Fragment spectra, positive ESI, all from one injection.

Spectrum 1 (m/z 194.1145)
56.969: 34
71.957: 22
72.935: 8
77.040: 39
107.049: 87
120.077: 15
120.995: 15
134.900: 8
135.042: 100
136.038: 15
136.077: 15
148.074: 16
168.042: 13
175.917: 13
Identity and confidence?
Mass differences fit C2H6O to 148.074, C3H9N to 135.042. Elutes at 20.5 min.

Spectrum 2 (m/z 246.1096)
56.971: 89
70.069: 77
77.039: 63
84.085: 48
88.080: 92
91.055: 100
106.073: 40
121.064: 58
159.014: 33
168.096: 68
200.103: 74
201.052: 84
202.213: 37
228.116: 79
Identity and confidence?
Composition C12H17NNaO3+; not identified further. This ion alone may not settle the call. Elutes at 20.6 min.

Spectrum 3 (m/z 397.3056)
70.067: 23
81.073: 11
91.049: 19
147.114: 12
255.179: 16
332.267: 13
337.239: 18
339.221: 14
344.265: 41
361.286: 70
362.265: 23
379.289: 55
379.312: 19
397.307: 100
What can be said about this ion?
Tentative composition C22H41N2O4+. Elutes at 20.6 min.

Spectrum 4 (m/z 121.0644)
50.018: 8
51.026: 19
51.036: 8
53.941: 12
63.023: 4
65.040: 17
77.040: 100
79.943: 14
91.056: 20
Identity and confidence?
Tentative composition C8H9O+. This spectrum alone may not be enough to confirm it. Elutes at 20.6 min.

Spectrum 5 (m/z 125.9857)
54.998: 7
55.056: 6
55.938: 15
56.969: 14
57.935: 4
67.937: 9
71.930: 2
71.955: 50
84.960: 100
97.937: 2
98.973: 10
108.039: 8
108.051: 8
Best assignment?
Reads as inorganic or metal-containing ion. (p = 0.80). Elutes at 20.6 min.

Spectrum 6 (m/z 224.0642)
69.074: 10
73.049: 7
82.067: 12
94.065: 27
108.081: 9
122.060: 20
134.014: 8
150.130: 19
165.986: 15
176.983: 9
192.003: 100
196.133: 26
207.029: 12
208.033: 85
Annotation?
Unassigned. Elutes at 20.6 min.

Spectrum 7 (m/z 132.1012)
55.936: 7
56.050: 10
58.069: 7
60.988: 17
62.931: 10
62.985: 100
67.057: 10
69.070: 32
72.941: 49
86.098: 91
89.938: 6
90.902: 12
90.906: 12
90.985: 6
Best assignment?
Composition C6H14NO2+; not identified further. Much of the strong signal is not assigned to this ion. Elutes at 20.6 min.

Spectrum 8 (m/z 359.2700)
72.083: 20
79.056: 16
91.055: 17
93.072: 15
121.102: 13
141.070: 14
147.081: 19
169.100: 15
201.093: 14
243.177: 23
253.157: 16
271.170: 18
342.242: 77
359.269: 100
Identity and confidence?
Ranked ion formulas (unconfirmed): C22H35N2O2+ 0.82. If right, neutral C22H34N2O2, [M+H]+. If C22H35N2O2+: fragments: 342.242 C22H32NO2+, 271.170 C18H23O2+, 201.093 C13H13O2+, 169.100 C13H13+, 147.081 C10H11O+, 141.070 C11H9+, 121.102 C9H13+, 91.055 C7H7+. Elutes at 20.7 min.

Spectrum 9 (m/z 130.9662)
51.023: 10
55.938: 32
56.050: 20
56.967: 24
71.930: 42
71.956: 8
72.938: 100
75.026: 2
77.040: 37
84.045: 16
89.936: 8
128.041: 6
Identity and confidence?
Reads as inorganic or metal-containing ion. (p = 0.80). Elutes at 20.7 min.

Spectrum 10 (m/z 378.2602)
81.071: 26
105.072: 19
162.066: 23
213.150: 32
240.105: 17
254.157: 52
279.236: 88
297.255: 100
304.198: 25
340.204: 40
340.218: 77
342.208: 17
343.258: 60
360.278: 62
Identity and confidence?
Not annotated. Elutes at 20.7 min.

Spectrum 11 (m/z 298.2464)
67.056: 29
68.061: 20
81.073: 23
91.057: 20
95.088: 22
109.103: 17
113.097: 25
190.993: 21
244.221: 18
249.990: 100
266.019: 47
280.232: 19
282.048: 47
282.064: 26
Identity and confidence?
No confident match or formula. Elutes at 20.7 min.

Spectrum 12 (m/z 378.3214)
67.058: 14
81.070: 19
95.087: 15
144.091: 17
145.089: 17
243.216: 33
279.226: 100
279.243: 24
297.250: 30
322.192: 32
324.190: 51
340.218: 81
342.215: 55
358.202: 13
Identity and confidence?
Small ions: 95.087 C7H11+, 81.070 C6H9+. Elutes at 20.7 min.

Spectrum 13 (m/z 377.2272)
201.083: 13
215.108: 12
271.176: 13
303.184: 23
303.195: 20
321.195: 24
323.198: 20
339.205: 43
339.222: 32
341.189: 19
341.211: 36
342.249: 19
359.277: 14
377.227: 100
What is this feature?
Mass differences fit 3 H2O to 323.198. Elutes at 20.7 min.

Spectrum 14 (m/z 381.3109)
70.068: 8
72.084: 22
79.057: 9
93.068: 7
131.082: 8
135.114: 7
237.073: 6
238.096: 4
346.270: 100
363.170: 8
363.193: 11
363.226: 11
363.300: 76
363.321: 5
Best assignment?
Tentative composition C22H41N2O3+. This spectrum alone may not be enough to confirm it. Elutes at 20.7 min.

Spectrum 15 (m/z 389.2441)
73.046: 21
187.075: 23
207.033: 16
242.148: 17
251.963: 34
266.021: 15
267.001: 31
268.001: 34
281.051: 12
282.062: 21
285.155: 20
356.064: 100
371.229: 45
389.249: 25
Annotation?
Unassigned. Elutes at 20.8 min.

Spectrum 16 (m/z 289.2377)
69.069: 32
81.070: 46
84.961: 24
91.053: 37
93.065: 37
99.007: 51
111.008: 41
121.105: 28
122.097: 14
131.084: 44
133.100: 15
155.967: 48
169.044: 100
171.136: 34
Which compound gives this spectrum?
Small ions: 122.097 C8H12N+, 81.070 C6H9+, 69.069 C5H9+. Elutes at 20.8 min.

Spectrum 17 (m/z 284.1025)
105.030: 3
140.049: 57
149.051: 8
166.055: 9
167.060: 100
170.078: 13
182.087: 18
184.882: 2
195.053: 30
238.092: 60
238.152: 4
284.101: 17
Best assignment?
[M+H]+ of C15H13N3O3; best candidate, uncertain: 2-(9H-pyrido[3,4-b]indole-3-carbonylamino)propanoic acid, CC(NC(=O)c1cc2c(cn1)[nH]c1ccccc12)C(=O)O. A better scan would help confirm this. (p = 0.57). Elutes at 20.8 min.
Assigned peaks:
  140.049 = C10H6N+
  167.060 = C11H7N2+
  284.101 = precursor
Chance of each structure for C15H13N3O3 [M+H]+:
  0.57 2-(9H-pyrido[3,4-b]indole-3-carbonylamino)propanoic acid, CC(NC(=O)c1cc2c(cn1)[nH]c1ccccc12)C(=O)O
  0.04 CC(NC(=O)c1nccc2c1[nH]c1ccccc12)C(=O)O (in silico)
  0.39 other

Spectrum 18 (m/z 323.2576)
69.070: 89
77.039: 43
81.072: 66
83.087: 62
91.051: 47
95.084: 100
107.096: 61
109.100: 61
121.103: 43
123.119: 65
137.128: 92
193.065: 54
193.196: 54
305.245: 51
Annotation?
Composition C20H35O3+; not identified further. Much of the strong signal is not assigned to this ion. Elutes at 20.8 min.

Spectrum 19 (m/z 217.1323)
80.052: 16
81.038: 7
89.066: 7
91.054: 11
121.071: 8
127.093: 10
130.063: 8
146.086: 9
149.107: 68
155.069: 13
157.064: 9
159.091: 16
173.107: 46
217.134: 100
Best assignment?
Tentative composition C13H17N2O+. A better scan would help confirm this. (p = 0.80). Elutes at 20.9 min.
Assigned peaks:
  91.054 = C7H7+
  149.107 = C9H13N2+
  157.064 = C11H9O+
  159.091 = C10H11N2+
  173.107 = C11H13N2+
  217.134 = precursor
Chance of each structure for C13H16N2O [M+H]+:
  0.06 Dianicline, c1cnc2c(c1)OC1CCN3CCC1(C2)C3
  0.03 CC(=C1CC(C)(C)C(C=O)=N1)c1ccc[nH]1
  0.03 Efaroxan, CCC1(C2=NCCN2)Cc2ccccc2O1
  0.88 other

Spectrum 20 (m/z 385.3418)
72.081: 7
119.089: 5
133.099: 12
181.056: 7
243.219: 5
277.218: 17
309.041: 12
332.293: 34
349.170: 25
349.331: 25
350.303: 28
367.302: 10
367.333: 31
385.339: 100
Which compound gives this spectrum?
Ranked ion formulas (unconfirmed): C22H45N2O3+ 0.86. If right, neutral C22H44N2O3, [M+H]+. If C22H45N2O3+: fragment formulas: 367.333 C22H43N2O2+, 350.303 C22H40NO2+, 332.293 C22H38NO+, 72.081 C4H10N+. Mass differences fit H2O to 367.333, H2O + NH3 to 350.303. Elutes at 20.9 min.

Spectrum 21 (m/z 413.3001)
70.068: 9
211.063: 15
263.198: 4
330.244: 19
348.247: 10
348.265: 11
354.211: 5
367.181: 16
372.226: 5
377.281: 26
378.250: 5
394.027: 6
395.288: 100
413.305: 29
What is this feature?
Tentative composition C22H41N2O5+. (p = 0.59). Elutes at 20.9 min.
Assigned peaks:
  263.198 = C12H27N2O4+
  330.244 = C21H32NO2+
  377.281 = C22H37N2O3+
  395.288 = C22H39N2O4+
  413.305 = precursor

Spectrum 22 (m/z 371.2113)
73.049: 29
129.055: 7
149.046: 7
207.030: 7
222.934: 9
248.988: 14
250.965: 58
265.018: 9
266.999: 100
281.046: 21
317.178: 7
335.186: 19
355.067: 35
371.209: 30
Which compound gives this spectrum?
Reads as siloxane background ion. (p = 0.95). Elutes at 20.9 min.

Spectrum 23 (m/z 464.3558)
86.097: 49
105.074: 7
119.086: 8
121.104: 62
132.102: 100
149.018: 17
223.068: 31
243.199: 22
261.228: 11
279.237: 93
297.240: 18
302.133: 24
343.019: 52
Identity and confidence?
Small ions: 119.086 C9H11+, 86.097 C5H12N+. Elutes at 20.9 min.

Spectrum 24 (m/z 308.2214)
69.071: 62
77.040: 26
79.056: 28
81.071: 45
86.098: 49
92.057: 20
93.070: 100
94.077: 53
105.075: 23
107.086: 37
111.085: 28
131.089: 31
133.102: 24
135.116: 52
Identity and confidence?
Likely formula C18H29NO3 ([M+H]+, ion C18H30NO3+). (p = 0.79). Elutes at 21.0 min.
Assigned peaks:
  69.071 = C5H9+
  81.071 = C6H9+
  93.070 = C7H9+
  107.086 = C8H11+
  133.102 = C10H13+
  135.116 = C10H15+

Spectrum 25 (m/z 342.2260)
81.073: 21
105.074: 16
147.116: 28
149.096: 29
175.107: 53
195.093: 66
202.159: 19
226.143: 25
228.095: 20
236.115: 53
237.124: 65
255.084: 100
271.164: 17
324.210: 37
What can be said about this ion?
Small ions: 147.116 C11H15+. Elutes at 21.0 min.

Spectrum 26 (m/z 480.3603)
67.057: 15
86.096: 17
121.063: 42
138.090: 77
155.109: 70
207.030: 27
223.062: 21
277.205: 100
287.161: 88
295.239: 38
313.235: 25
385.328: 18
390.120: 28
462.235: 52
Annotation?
Small ions: 86.096 C5H12N+. Elutes at 21.0 min.

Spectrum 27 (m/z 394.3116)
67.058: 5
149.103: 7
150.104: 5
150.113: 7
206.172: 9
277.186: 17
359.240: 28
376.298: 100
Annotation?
Ranked ion formulas (unconfirmed): C27H40NO+ 0.84. If right, neutral C27H39NO, [M+H]+. Elutes at 21.0 min.

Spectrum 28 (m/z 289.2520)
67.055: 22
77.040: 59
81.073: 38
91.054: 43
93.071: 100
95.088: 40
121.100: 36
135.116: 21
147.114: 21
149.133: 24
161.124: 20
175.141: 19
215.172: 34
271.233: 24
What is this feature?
Composition C20H33O+; not identified further. Elutes at 21.0 min.

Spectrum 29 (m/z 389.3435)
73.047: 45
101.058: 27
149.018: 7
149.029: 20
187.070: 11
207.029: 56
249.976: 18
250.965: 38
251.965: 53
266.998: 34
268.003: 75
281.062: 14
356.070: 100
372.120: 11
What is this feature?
No annotation. Elutes at 21.0 min.

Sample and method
Source given for the study: vinegar
Mass spectrometer: Agilent 5977B,  TripleTOF5600
Sample metadata: material: commercial vinegar
Title: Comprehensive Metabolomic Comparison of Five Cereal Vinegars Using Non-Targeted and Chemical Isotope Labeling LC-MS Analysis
Tags: GC-MS, LC-MS
Repository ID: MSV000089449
